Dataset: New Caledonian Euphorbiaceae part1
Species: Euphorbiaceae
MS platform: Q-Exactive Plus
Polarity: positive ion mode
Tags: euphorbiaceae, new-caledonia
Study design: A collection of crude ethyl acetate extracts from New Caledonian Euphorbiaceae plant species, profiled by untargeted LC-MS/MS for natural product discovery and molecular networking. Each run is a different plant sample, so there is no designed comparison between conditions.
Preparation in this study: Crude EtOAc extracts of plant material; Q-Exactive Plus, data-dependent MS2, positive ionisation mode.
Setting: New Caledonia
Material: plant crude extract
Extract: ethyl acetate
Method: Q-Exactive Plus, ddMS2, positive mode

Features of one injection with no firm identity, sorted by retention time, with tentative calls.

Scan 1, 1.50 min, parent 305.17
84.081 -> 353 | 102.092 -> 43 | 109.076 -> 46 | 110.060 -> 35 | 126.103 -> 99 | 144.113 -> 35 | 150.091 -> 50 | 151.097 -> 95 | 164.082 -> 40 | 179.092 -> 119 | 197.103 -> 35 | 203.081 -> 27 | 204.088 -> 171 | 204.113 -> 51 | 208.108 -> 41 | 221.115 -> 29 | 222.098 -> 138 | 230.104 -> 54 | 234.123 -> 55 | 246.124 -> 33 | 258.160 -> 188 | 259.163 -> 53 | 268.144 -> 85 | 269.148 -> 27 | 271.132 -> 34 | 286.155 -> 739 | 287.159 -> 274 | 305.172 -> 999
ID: By mass alone: 150.091 C9H12NO+, 109.076 C6H9N2+, 84.081 C5H10N+. Formula: undetermined. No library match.

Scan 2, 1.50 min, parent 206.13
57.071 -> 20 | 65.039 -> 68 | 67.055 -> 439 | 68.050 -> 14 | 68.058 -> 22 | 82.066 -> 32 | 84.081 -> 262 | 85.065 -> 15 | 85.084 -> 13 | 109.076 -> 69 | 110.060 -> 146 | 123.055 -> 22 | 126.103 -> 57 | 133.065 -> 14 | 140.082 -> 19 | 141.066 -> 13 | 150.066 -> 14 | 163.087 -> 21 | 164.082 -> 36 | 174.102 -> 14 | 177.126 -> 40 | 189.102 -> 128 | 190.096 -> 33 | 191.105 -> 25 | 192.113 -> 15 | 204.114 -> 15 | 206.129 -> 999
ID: By mass alone: 110.060 C6H8NO+, 84.081 C5H10N+, 67.055 C5H7+. Formula: undetermined. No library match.

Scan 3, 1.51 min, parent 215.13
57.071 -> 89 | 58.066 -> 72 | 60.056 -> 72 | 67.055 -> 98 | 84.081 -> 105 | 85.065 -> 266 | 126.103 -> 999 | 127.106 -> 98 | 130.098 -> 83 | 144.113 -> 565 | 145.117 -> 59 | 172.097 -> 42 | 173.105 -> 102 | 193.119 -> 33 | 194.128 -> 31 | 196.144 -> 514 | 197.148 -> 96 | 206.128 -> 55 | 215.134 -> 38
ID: By mass alone: 85.065 C5H9O+, 84.081 C5H10N+, 67.055 C5H7+. Formula: undetermined. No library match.

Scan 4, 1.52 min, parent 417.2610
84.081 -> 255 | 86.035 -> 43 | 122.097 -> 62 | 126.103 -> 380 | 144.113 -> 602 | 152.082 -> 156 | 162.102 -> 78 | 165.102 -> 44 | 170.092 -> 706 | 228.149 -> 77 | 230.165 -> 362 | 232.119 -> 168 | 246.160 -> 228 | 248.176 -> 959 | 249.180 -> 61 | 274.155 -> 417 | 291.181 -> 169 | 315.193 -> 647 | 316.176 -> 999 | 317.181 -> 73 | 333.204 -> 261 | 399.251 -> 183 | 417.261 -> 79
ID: By mass alone: 170.092 C7H12N3O2+, 144.113 C6H14N3O+, 84.081 C5H10N+. Formula: undetermined. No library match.

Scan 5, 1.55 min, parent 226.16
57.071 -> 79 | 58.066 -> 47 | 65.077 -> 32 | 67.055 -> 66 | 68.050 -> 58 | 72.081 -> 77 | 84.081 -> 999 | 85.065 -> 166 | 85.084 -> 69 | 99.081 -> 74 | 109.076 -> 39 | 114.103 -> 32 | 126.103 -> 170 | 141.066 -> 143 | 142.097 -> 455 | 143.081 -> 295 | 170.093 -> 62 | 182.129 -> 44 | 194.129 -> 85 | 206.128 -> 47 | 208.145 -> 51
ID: By mass alone: 68.050 C4H6N+, 67.055 C5H7+. Formula: undetermined. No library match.

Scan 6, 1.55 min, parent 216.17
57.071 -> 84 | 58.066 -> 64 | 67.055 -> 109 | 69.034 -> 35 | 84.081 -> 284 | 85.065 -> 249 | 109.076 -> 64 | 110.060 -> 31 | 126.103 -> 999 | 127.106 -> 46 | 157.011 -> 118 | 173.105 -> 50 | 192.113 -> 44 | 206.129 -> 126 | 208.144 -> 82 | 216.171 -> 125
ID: By mass alone: 85.065 C5H9O+, 84.081 C5H10N+, 67.055 C5H7+. Formula: undetermined. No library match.

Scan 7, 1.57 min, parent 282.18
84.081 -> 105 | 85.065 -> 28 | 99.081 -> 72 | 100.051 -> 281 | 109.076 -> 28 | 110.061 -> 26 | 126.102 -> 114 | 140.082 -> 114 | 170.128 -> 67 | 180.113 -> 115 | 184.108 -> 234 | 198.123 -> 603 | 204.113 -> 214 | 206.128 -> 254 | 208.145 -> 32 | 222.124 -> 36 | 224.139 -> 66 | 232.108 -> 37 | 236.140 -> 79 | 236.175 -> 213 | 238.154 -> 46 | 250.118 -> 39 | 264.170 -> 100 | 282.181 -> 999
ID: By mass alone: 140.082 C6H10N3O+, 100.051 C3H6N3O+, 84.081 C5H10N+. Formula: undetermined. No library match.

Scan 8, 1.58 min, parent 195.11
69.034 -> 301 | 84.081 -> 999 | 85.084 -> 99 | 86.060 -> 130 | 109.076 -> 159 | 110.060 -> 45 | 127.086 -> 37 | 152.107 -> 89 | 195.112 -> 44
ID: By mass alone: 86.060 C4H8NO+, 84.081 C5H10N+, 69.034 C4H5O+. Formula: undetermined. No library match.
